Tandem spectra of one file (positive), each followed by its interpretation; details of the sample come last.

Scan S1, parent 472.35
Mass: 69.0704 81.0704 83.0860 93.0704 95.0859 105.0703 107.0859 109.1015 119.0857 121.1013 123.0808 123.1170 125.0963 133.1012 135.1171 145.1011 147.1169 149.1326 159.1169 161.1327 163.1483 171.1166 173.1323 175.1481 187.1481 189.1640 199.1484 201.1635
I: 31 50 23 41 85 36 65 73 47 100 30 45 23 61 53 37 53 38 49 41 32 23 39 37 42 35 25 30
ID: The ion is C30H47O4+. What was isolated is the M+1 isotope of that ion. (p = 0.98). Elutes at 5.2 min.

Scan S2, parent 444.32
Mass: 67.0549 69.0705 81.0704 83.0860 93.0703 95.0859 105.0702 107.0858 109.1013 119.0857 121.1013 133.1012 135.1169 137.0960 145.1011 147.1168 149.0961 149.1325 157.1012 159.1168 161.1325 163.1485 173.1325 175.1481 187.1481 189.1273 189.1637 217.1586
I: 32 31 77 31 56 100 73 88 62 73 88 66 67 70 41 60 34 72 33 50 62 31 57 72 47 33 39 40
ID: Best ion formula, uncertain: C28H43O4+. What was isolated is the M+1 isotope of that ion. (p = 0.86). Elutes at 4.8 min.

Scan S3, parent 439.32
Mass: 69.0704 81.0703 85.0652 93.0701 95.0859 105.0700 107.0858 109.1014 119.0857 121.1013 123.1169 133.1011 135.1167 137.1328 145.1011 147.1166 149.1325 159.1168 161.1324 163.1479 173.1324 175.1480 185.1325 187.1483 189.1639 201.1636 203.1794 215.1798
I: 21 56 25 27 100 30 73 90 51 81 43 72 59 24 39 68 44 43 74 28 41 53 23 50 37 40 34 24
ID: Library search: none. No formula scored well. Fragments with one fitting formula: 173.1324 C13H17+, 163.1479 C12H19+, 145.1011 C11H13+, 137.1328 C10H17+, 119.0857 C9H11+, 109.1014 C8H13+, 107.0858 C8H11+, 105.0700 C8H9+, 95.0859 C7H11+, 93.0701 C7H9+, 85.0652 C5H9O+, 81.0703 C6H9+, 69.0704 C5H9+. Elutes at 5.1 min.

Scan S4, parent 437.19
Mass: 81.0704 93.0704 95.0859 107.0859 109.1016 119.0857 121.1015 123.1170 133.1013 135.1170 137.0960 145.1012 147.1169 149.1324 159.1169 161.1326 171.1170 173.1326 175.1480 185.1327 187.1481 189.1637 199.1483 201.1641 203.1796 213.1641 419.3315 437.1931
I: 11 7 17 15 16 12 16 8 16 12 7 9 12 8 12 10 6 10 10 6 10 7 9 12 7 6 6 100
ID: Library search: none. No formula scored well. Fragments with one fitting formula: 173.1326 C13H17+, 171.1170 C13H15+, 145.1012 C11H13+, 137.0960 C9H13O+, 119.0857 C9H11+, 109.1016 C8H13+, 107.0859 C8H11+, 95.0859 C7H11+, 93.0704 C7H9+, 81.0704 C6H9+. Elutes at 4.9 min.

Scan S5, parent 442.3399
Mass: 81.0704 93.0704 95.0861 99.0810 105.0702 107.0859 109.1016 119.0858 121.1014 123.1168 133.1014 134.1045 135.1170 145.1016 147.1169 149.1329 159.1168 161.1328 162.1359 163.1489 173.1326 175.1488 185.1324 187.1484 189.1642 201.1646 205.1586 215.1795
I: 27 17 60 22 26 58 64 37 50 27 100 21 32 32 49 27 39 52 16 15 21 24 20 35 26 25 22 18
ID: The ion is C29H45O3+. What was isolated is the M+1 isotope of that ion. (p = 0.97). Elutes at 5.0 min.

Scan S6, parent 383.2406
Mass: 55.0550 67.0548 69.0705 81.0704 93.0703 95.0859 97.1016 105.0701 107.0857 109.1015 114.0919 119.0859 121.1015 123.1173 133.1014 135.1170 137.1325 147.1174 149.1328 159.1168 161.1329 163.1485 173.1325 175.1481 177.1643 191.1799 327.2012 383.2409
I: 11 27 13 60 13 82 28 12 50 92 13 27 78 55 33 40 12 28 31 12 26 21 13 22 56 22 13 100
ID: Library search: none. No formula scored well. Fragments with one fitting formula: 173.1325 C13H17+, 163.1485 C12H19+, 137.1325 C10H17+, 119.0859 C9H11+, 114.0919 C6H12NO+, 109.1015 C8H13+, 107.0857 C8H11+, 105.0701 C8H9+, 97.1016 C7H13+, 95.0859 C7H11+, 93.0703 C7H9+, 81.0704 C6H9+, 69.0705 C5H9+, 67.0548 C5H7+. Elutes at 4.9 min.

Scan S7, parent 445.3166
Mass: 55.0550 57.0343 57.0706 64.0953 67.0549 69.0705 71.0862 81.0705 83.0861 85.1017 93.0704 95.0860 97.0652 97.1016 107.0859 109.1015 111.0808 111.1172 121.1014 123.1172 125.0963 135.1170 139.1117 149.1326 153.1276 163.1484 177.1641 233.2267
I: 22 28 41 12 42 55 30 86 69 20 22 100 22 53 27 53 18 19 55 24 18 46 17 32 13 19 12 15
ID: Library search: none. No formula scored well. Fragments with one fitting formula: 163.1484 C12H19+, 153.1276 C10H17O+, 139.1117 C9H15O+, 125.0963 C8H13O+, 111.1172 C8H15+, 111.0808 C7H11O+, 109.1015 C8H13+, 107.0859 C8H11+, 97.1016 C7H13+, 97.0652 C6H9O+, 95.0860 C7H11+, 93.0704 C7H9+, 85.1017 C6H13+, 83.0861 C6H11+, 81.0705 C6H9+, 71.0862 C5H11+, 69.0705 C5H9+, 67.0549 C5H7+. Elutes at 5.2 min.

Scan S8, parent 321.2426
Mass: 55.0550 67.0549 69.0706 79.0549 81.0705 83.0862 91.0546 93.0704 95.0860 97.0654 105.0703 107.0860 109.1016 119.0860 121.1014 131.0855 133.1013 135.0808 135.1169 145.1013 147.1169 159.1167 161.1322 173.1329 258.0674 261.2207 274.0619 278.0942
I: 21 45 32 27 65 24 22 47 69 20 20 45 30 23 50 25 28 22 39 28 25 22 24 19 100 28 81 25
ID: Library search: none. No formula scored well. Fragments with one fitting formula: 173.1329 C13H17+, 145.1013 C11H13+, 135.0808 C9H11O+, 131.0855 C10H11+, 119.0860 C9H11+, 109.1016 C8H13+, 107.0860 C8H11+, 105.0703 C8H9+, 97.0654 C6H9O+, 95.0860 C7H11+, 93.0704 C7H9+, 91.0546 C7H7+, 83.0862 C6H11+, 81.0705 C6H9+, 79.0549 C6H7+, 69.0706 C5H9+, 67.0549 C5H7+. Often a marker: 91.0546 (benzyl or tropylium); isomers are possible. Elutes at 5.1 min.

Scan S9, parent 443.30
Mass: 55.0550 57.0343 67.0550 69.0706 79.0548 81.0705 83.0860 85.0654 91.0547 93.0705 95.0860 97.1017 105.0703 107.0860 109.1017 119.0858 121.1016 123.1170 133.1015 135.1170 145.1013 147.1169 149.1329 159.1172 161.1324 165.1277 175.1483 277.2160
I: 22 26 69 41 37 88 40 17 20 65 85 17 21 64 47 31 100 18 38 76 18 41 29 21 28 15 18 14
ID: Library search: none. No formula scored well. Fragments with one fitting formula: 165.1277 C11H17O+, 145.1013 C11H13+, 119.0858 C9H11+, 109.1017 C8H13+, 107.0860 C8H11+, 105.0703 C8H9+, 97.1017 C7H13+, 95.0860 C7H11+, 93.0705 C7H9+, 91.0547 C7H7+, 85.0654 C5H9O+, 83.0860 C6H11+, 81.0705 C6H9+, 79.0548 C6H7+, 69.0706 C5H9+, 67.0550 C5H7+, 55.0550 C4H7+. Often a marker: 91.0547 (benzyl or tropylium); isomers are possible. Elutes at 4.9 min.

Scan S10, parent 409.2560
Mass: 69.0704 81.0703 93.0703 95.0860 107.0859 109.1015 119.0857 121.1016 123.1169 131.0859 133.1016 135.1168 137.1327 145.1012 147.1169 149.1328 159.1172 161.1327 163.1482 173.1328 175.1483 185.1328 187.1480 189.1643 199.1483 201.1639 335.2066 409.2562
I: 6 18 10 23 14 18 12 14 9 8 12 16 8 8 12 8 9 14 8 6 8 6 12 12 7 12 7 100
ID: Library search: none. No formula scored well. Fragments with one fitting formula: 173.1328 C13H17+, 163.1482 C12H19+, 145.1012 C11H13+, 137.1327 C10H17+, 131.0859 C10H11+, 119.0857 C9H11+, 109.1015 C8H13+, 107.0859 C8H11+, 95.0860 C7H11+, 93.0703 C7H9+, 81.0703 C6H9+, 69.0704 C5H9+. Elutes at 5.2 min.

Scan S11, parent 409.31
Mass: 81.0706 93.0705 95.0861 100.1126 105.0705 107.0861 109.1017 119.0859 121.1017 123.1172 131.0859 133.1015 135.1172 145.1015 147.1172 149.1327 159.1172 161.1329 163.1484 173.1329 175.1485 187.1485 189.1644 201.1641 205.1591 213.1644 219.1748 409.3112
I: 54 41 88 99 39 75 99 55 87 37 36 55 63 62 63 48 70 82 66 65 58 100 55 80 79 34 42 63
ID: Possibly a dimer of the ion at 205.1591. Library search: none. No formula scored well. Fragments with one fitting formula: 173.1329 C13H17+, 163.1484 C12H19+, 145.1015 C11H13+, 131.0859 C10H11+, 119.0859 C9H11+, 109.1017 C8H13+, 107.0861 C8H11+, 105.0705 C8H9+, 100.1126 C6H14N+, 95.0861 C7H11+, 93.0705 C7H9+, 81.0706 C6H9+. Elutes at 5.0 min.

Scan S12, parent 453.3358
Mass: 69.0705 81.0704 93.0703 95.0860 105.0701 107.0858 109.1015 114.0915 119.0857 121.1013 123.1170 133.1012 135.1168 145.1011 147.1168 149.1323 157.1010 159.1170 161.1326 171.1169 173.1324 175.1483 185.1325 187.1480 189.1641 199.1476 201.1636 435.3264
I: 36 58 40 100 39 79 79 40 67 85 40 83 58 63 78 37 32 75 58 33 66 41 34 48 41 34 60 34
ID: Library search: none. No formula scored well. Fragments with one fitting formula: 173.1324 C13H17+, 171.1169 C13H15+, 157.1010 C12H13+, 145.1011 C11H13+, 119.0857 C9H11+, 114.0915 C6H12NO+, 109.1015 C8H13+, 107.0858 C8H11+, 105.0701 C8H9+, 95.0860 C7H11+, 93.0703 C7H9+, 81.0704 C6H9+, 69.0705 C5H9+. Elutes at 4.8 min.

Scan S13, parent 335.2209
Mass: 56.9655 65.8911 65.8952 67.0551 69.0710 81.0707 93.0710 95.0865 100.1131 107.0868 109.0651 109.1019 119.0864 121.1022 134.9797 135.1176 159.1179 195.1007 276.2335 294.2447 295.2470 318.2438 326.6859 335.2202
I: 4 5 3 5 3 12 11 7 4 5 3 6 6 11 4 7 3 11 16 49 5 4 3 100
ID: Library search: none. No formula scored well. Fragments with one fitting formula: 109.1019 C8H13+, 109.0651 C7H9O+. Elutes at 4.9 min.

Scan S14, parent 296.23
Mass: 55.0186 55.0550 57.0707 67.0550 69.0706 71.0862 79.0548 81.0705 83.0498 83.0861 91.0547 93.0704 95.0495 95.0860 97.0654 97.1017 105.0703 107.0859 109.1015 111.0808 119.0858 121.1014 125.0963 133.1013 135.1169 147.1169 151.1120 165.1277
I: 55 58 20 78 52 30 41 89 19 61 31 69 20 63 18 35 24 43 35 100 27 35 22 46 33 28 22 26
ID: The ion is C18H31O3+. What was isolated is the M+1 isotope of that ion. (p = 0.98). Elutes at 4.9 min.

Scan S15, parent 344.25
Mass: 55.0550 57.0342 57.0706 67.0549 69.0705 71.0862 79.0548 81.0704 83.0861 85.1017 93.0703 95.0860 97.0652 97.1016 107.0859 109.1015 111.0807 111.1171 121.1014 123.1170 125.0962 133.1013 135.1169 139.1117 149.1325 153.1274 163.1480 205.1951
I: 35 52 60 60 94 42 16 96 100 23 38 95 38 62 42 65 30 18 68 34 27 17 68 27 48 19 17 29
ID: Best ion formula, uncertain: C19H35O5+. What was isolated is the M+1 isotope of that ion. (p = 0.71). Elutes at 4.8 min.

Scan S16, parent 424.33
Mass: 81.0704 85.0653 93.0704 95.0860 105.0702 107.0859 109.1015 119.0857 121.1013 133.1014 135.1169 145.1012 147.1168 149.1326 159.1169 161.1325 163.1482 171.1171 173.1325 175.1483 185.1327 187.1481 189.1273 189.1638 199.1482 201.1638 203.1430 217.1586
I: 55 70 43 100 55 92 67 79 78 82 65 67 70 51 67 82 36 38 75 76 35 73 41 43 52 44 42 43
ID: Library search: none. No formula scored well. Fragments with one fitting formula: 173.1325 C13H17+, 171.1171 C13H15+, 163.1482 C12H19+, 145.1012 C11H13+, 119.0857 C9H11+, 109.1015 C8H13+, 107.0859 C8H11+, 105.0702 C8H9+, 95.0860 C7H11+, 93.0704 C7H9+, 85.0653 C5H9O+, 81.0704 C6H9+. Elutes at 4.8 min.

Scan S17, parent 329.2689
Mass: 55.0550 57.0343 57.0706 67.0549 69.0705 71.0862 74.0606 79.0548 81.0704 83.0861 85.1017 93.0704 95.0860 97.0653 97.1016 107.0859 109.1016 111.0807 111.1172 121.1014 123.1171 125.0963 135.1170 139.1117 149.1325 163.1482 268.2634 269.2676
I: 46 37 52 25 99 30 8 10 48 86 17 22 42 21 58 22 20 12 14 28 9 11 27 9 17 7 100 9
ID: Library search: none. No formula scored well. Fragments with one fitting formula: 139.1117 C9H15O+, 125.0963 C8H13O+, 111.1172 C8H15+, 111.0807 C7H11O+, 109.1016 C8H13+, 107.0859 C8H11+, 97.1016 C7H13+, 97.0653 C6H9O+, 95.0860 C7H11+, 93.0704 C7H9+, 85.1017 C6H13+, 83.0861 C6H11+, 81.0704 C6H9+, 79.0548 C6H7+, 74.0606 C3H8NO+, 71.0862 C5H11+, 69.0705 C5H9+, 67.0549 C5H7+. Elutes at 5.0 min.

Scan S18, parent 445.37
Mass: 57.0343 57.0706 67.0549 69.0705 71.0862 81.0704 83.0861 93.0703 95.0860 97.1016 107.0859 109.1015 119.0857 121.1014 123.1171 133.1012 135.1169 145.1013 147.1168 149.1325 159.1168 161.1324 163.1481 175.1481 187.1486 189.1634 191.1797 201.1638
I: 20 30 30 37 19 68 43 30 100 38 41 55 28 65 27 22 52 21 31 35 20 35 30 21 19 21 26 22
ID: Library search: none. No formula scored well. Fragments with one fitting formula: 163.1481 C12H19+, 145.1013 C11H13+, 119.0857 C9H11+, 109.1015 C8H13+, 107.0859 C8H11+, 97.1016 C7H13+, 95.0860 C7H11+, 93.0703 C7H9+, 83.0861 C6H11+, 81.0704 C6H9+, 71.0862 C5H11+, 69.0705 C5H9+, 67.0549 C5H7+. Elutes at 5.1 min.

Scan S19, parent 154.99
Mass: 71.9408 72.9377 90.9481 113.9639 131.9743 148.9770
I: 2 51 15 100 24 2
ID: Reads as inorganic or metal-containing ion. (p = 0.80). Elutes at 5.1 min.

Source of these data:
Species: Euphorbiaceae
Instrument: Q-Exactive Plus
Preparation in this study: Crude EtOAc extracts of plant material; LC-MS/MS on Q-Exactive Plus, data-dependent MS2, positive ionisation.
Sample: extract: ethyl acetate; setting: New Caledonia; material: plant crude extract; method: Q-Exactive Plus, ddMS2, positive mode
Dataset: New Caledonian Euphorbiaceae part2
